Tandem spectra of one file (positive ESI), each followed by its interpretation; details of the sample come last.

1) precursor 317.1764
strong (>30%): 257.131 285.125 302.044 317.178 [C19H25O4+ precursor]
medium (5-30%): 93.071 [C7H9+] 95.087 [C7H11+] 107.086 [C8H11+] 133.102 157.102 [C12H13+] 159.117 [C12H15+] 171.118 [C13H15+] 187.113 [C13H15O+] 211.113 [C15H15O+] 257.156 [C17H21O2+ loss of C2H4O2] 271.135 [C17H19O3+ loss of C2H6O] 271.171 [C18H23O2+ loss of CH2O2] 299.131 299.166 [C19H23O3+ loss of H2O]
Annotation: Likely formula C19H24O4 ([M+H]+, ion C19H25O4+). tR 7.7 min.

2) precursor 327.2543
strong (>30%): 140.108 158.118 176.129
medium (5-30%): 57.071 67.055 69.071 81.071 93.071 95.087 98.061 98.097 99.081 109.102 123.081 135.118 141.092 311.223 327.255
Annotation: Composition C19H35O4+; not identified further. Much of the strong signal is not assigned to this ion. tR 7.8 min.

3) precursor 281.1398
strong (>30%): 95.087 [C7H11+] 107.087 [C8H11+] 109.066 [C7H9O+] 109.102 [C8H13+] 119.086 [C9H11+] 123.081 133.102 137.097 [C9H13O+] 161.097 [C11H13O+] 175.113 [C12H15O+] 203.108 [C13H15O2+ loss of C2H6O3] 217.124 [C14H17O2+ loss of CH2O2 + H2O] 221.117 245.155 263.129 [C15H19O4+ loss of H2O] 263.166 263.249 281.141 [C15H21O5+ precursor]
Annotation: Likely formula C15H20O5 ([M+H]+, ion C15H21O5+). tR 7.8 min.
Structure candidates for C15H20O5 [M+H]+, most likely first: Phaseic acid, CC(C=CC1(O)C2(C)COC1(C)CC(=O)C2)=CC(=O)O: 19%; none of these: 81%

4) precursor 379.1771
strong (>30%): 81.071 [C6H9+] 83.050 [C5H7O+] 93.071 [C7H9+] 95.087 [C7H11+] 107.086 [C8H11+] 109.066 [C7H9O+] 109.102 [C8H13+] 119.086 [C9H11+] 121.102 123.081 125.097 [C8H13O+] 133.102 135.081 145.102 [C11H13+] 315.161 [C19H23O4+ loss of CH2O2 + H2O] 343.155 [C20H23O5+ loss of 2 H2O] 361.164 379.176 [C20H27O7+ precursor]
Annotation: Likely formula C20H26O7 ([M+H]+, ion C20H27O7+). tR 7.7 min.

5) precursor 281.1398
strong (>30%): 95.087 [C7H11+] 126.023 203.108 [C13H15O2+ loss of C2H6O3] 221.117 281.140 [C15H21O5+ precursor]
medium (5-30%): 81.071 [C6H9+] 95.050 [C6H7O+] 107.086 [C8H11+] 109.066 [C7H9O+] 119.086 [C9H11+] 121.102 123.081 133.102 161.097 [C11H13O+] 175.113 [C12H15O+] 235.132 263.127 263.166
Annotation: Composition C15H21O5+; not identified further. tR 7.4 min.

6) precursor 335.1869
strong (>30%): 95.087 [C7H11+] 107.086 [C8H11+] 119.086 [C9H11+] 121.102 123.081 145.102 [C11H13+] 159.117 [C12H15+] 187.113 [C13H15O+] 229.123 [C15H17O2+] 258.113 271.171 [C18H23O2+ loss of CH2O2 + H2O] 286.109 289.146 [C17H21O4+ loss of C2H6O] 289.179 317.140 317.176 [C19H25O4+ loss of H2O] 318.136 335.187 [C19H27O5+ precursor]
Annotation: Composition C19H27O5+; not identified further. tR 7.9 min.

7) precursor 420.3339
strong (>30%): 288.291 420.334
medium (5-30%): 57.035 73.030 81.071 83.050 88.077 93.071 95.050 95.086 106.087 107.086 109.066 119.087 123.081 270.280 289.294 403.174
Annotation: Neutral losses: C5H8O4 to 288.291. Ranked ion formulas (unconfirmed): C22H46NO6+ 0.70. Under C22H46NO6+: fragment formulas: 288.291 C17H38NO2+, 270.280 C17H36NO+, 119.087 C9H11+, 109.066 C7H9O+, 107.086 C8H11+, 95.086 C7H11+, 95.050 C6H7O+, 93.071 C7H9+, 83.050 C5H7O+, 81.071 C6H9+, 73.030 C3H5O2+, 57.035 C3H5O+. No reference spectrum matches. tR 7.4 min.

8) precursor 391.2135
strong (>30%): 81.071 [C6H9+] 83.050 [C5H7O+] 93.071 [C7H9+] 95.086 [C7H11+] 97.066 [C6H9O+] 107.086 [C8H11+] 109.066 [C7H9O+] 109.102 [C8H13+] 119.086 [C9H11+] 121.102 123.081 133.102 149.024 [C8H5O3+] 313.145 [C19H21O4+ loss of C3H10O2] 327.161 [C20H23O4+ loss of C2H8O2] 345.172 [C20H25O5+ loss of C2H6O] 373.163 391.216 [C22H31O6+ precursor]
Annotation: Likely formula C22H30O6 ([M+H]+, ion C22H31O6+). tR 7.8 min.
Structure candidates for C22H30O6 [M+H]+, most likely first: Neoquassin, COC1=CC(C)C2CC3OC(O)CC4C(C)=C(OC)C(=O)C(C2(C)C1=O)C34C: 37%; CCOC1OC(=O)C23CCC(C)C(C)(CCC4=CC(=O)OC4)C2CCC2OC213: 9%; none of these: 54%

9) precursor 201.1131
strong (>30%): 123.081 151.076 [C9H11O2+ loss of CH6O2]
medium (5-30%): 79.055 [C6H7+] 81.071 [C6H9+] 95.086 [C7H11+] 105.071 [C8H9+ loss of C2H8O4] 124.084 131.086 133.066 [C9H9O+ loss of CH8O3] 141.092 [C8H13O2+ loss of C2H4O2] 145.102 152.080 159.118 170.097 171.105 173.097 173.133 183.102 [C10H15O3+ loss of H2O]
Annotation: Likely formula C10H16O4 ([M+H]+, ion C10H17O4+). tR 7.7 min.
Structure candidates for C10H16O4 [M+H]+, most likely first: COC(=O)C1C(CC=O)CC(O)C1C: 13%; COC(=O)C1CC2CCC1C(O)C2O: 5%; 2-(4-methoxycarbonylcyclohexyl)acetic acid, COC(=O)C1CCC(CC(=O)O)CC1: 4%; methyl 5-(5-oxooxolan-2-yl)pentanoate, COC(=O)CCCCC1CCC(=O)O1: 3%; none of these: 75%

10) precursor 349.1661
strong (>30%): 257.129 285.125 303.161 [C18H23O4+ loss of CH2O2] 317.149 331.156 [C19H23O5+ loss of H2O] 349.166 [C19H25O6+ precursor]
medium (5-30%): 81.071 [C6H9+] 95.086 [C7H11+] 105.071 [C8H9+] 109.102 [C8H13+] 133.102 145.102 [C11H13+] 157.102 [C12H13+] 243.138 [C16H19O2+] 257.156 [C17H21O2+ loss of C2H4O4] 271.135 [C17H19O3+ loss of C2H6O3] 285.151 [C18H21O3+ loss of CH2O2 + H2O] 331.193
Annotation: Likely formula C19H24O6 ([M+H]+, ion C19H25O6+). tR 7.6 min.

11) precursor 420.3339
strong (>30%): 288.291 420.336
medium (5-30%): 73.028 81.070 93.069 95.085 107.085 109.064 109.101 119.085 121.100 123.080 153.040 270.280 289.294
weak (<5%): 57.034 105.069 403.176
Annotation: Neutral losses: C5H8O4 to 288.291. Ranked ion formulas (unconfirmed): C22H46NO6+ 0.55. Under C22H46NO6+: peaks explained: 288.291 C17H38NO2+, 270.280 C17H36NO+, 153.040 C4H9O6+, 81.070 C6H9+, 73.028 C3H5O2+, 57.034 C3H5O+. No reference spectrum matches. tR 7.8 min.

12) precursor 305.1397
strong (>30%): 81.071 [C6H9+] 107.086 [C8H11+] 109.066 [C7H9O+] 119.086 [C9H11+] 121.102 157.102 [C12H13+] 159.117 [C12H15+] 171.118 [C13H15+] 199.113 [C14H15O+] 217.123 [C14H17O2+ loss of C3H4O3] 245.117 259.134 [C16H19O3+ loss of CH2O2] 259.171 287.130 [C17H19O4+ loss of H2O] 287.166 305.141 [C17H21O5+ precursor]
medium (5-30%): 93.071 [C7H9+] 185.133 [C14H17+]
Annotation: Composition C17H21O5+; not identified further. tR 7.5 min.

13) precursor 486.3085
strong (>30%): 244.155 [C12H22NO4+] 486.309 [C25H44NO8+ precursor]
medium (5-30%): 81.071 [C6H9+] 84.082 [C5H10N+] 95.087 [C7H11+] 101.024 [C4H5O3+] 102.092 [C5H12NO+] 123.118 [C9H15+] 145.050 [C6H9O4+] 202.109 [C9H16NO4+] 245.158
weak (<5%): 93.071 [C7H9+] 107.086 [C8H11+] 109.066 119.035 [C4H7O4+] 145.102 187.098 [C9H15O4+] 204.125 [C9H18NO4+]
Annotation: Ion formula probably C25H44NO8+. tR 7.6 min.
Structure candidates for C25H43NO8 [M+H]+, most likely first: CC(C)OC(=O)CCC(=O)OCCN1C(C)(C)CC(OC(=O)CCC(=O)OC(C)C)CC1(C)C (in silico): 11%; none of these: 89%

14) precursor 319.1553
strong (>30%): 91.055 [C7H7+] 107.086 [C8H11+] 119.086 [C9H11+] 171.117 [C13H15+] 213.128 [C15H17O+] 255.139 [C17H19O2+ loss of CH2O2 + H2O] 258.113 259.113 273.150 [C17H21O3+ loss of CH2O2] 301.145 [C18H21O4+ loss of H2O] 301.181 319.155 [C18H23O5+ precursor]
medium (5-30%): 95.087 [C7H11+] 109.066 [C7H9O+] 199.113 [C14H15O+] 241.124 [C16H17O2+ loss of C2H6O3] 277.145 [C16H21O4+ loss of C2H2O] 286.107
Annotation: Likely formula C18H22O5 ([M+H]+, ion C18H23O5+). tR 7.9 min.

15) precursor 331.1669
strong (>30%): 229.135 [C14H17N2O+] 257.130 [C15H17N2O2+ loss of C3H6O2] 271.146 [C16H19N2O2+ loss of C2H4O2] 303.171 [C17H23N2O3+ loss of CO]
medium (5-30%): 81.071 [C6H9+] 85.030 [C4H5O2+] 95.087 [C7H11+] 119.086 [C9H11+] 121.102 166.087 [C9H12NO2+] 230.139 255.151 [C16H19N2O+ loss of C2H4O3] 263.129 [C15H19O4+ loss of C3H4N2] 285.150 299.140 [C17H19N2O3+ loss of CH4O] 304.175 313.148
weak (<5%): 107.086 [C8H11+]
Annotation: Likely formula C18H22N2O4 ([M+H]+, ion C18H23N2O4+). tR 7.8 min.
Structure candidates for C18H22N2O4 [M+H]+, most likely first: CCC1=C(C)C(=O)NC1=Cc1[nH]c(C=O)c(CCC(=O)OC)c1C: 30%; CCC1=C(C)C(=Cc2[nH]c(C=O)c(CCC(=O)OC)c2C)NC1=O: 5%; none of these: 65%

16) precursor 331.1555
strong (>30%): 81.071 [C6H9+] 95.087 [C7H11+] 107.086 [C8H11+] 119.086 [C9H11+] 121.102 123.081 133.102 159.118 [C12H15+] 229.134 243.138 271.138 285.150 [C18H21O3+ loss of CH2O2] 285.186 303.170 313.145 [C19H21O4+ loss of H2O] 313.181 331.156 [C19H23O5+ precursor]
medium (5-30%): 109.066 [C7H9O+]
Annotation: Composition C19H23O5+; not identified further. tR 7.7 min.

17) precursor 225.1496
strong (>30%): 69.071 [C5H9+] 81.071 [C6H9+] 83.087 [C6H11+] 93.071 [C7H9+] 95.087 [C7H11+] 97.102 [C7H13+] 99.045 [C5H7O2+] 107.086 [C8H11+] 109.066 [C7H9O+] 121.102 123.081 163.149 [C12H19+ loss of CH2O3] 165.055 165.092 [C10H13O2+ loss of C3H8O] 179.107 [C11H15O2+ loss of C2H6O] 180.175 207.102 225.149 [C13H21O3+ precursor]
Annotation: Likely formula C13H20O3 ([M+H]+, ion C13H21O3+). tR 7.4 min.

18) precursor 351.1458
strong (>30%): 81.071 [C6H9+] 93.071 [C7H9+] 95.087 [C7H11+] 107.086 [C8H11+] 109.102 [C8H13+] 119.086 [C9H11+] 121.102 123.081 133.102 145.102 [C11H13+] 217.123 [C14H17O2+] 245.118 [C15H17O3+] 273.150 [C17H21O3+ loss of CH2O4] 278.180 287.166 315.160 333.172 351.145 [C18H23O7+ precursor]
Annotation: Ion formula probably C18H23O7+. tR 7.4 min.

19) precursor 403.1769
strong (>30%): 214.160 215.107 [C14H15O2+] 270.244 403.172
medium (5-30%): 81.071 [C6H9+] 83.050 [C5H7O+] 93.071 [C7H9+] 95.050 [C6H7O+] 95.087 [C7H11+] 97.066 [C6H9O+] 107.087 [C8H11+] 109.102 [C8H13+] 119.086 [C9H11+] 121.102 123.081 133.102 145.102 [C11H13+] 343.155 [C20H23O5+ loss of C2H4O2]
Annotation: Likely formula C22H26O7 ([M+H]+, ion C22H27O7+). tR 7.6 min.

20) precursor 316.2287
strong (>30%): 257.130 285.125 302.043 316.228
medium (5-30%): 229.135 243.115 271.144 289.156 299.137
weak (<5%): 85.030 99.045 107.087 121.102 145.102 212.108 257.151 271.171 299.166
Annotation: Ion formula probably C20H30NO2+. Much of the strong signal is not assigned to this ion. tR 7.4 min.

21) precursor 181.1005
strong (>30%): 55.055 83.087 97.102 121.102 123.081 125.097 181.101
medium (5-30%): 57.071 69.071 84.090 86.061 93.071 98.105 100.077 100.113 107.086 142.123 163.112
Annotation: By mass alone: 107.086 C8H11+, 100.113 C6H14N+, 93.071 C7H9+, 57.071 C4H9+, 55.055 C4H7+. No confident formula. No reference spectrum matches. tR 7.4 min.

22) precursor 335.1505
strong (>30%): 107.086 [C8H11+] 109.102 [C8H13+] 119.086 [C9H11+] 123.081 145.102 [C11H13+] 187.112 [C13H15O+] 243.139 [C16H19O2+ loss of C2H4O4] 258.114 271.170 286.109 289.145 [C17H21O4+ loss of CH2O2] 299.165 317.140 [C18H21O5+ loss of H2O] 317.176 318.136 335.150 [C18H23O6+ precursor]
medium (5-30%): 121.102 229.122
Annotation: Composition C18H23O6+; not identified further. This scan alone may not settle the call. tR 7.9 min.

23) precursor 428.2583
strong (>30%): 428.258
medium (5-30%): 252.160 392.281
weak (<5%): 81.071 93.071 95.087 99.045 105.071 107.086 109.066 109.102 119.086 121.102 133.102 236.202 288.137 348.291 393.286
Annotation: Neutral losses: HCl to 392.281, HPO3 to 348.291. By mass alone: 119.086 C9H11+, 109.102 C8H13+, 109.066 C7H9O+, 107.086 C8H11+, 105.071 C8H9+, 99.045 C5H7O2+, 95.087 C7H11+, 93.071 C7H9+, 81.071 C6H9+. No confident formula. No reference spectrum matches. tR 7.9 min.

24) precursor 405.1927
strong (>30%): 137.046 405.198 [C22H29O7+ precursor]
medium (5-30%): 81.071 [C6H9+] 83.050 [C5H7O+] 93.071 [C7H9+] 95.050 [C6H7O+] 95.086 [C7H11+] 107.086 [C8H11+] 109.066 [C7H9O+] 109.102 [C8H13+] 119.086 [C9H11+] 121.102 123.081 133.102 135.081 214.160 215.108 [C14H15O2+] 387.181 [C22H27O6+ loss of H2O]
Annotation: Likely formula C22H28O7 ([M+H]+, ion C22H29O7+). tR 7.7 min.

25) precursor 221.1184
strong (>30%): 180.097
medium (5-30%): 55.055 [C4H7+] 83.087 [C6H11+] 97.102 [C7H13+] 105.071 [C8H9+] 107.086 [C8H11+] 119.086 [C9H11+] 125.097 [C8H13O+ loss of C5H4O2] 133.102 137.097 [C9H13O+ loss of C4H4O2] 147.118 [C11H15+ loss of C2H2O3] 148.076 161.097 [C11H13O+ loss of C2H4O2] 163.076 [C10H11O2+ loss of C3H6O] 175.113 [C12H15O+ loss of CH2O2] 179.105 203.107 [C13H15O2+ loss of H2O] 221.116 [C13H17O3+ precursor]
Annotation: Composition C13H17O3+; not identified further. tR 7.4 min.
Structure candidates for C13H16O3 [M+H]+, most likely first: CC(=O)C=CC12OC1(C)C=CC(=O)C2(C)C: 10%; none of these: 90%

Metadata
Listed for the study as a whole: Synechococcus, environmental samples
Acquired on: Q Exactive
Method: Pos mode, MS2
Project: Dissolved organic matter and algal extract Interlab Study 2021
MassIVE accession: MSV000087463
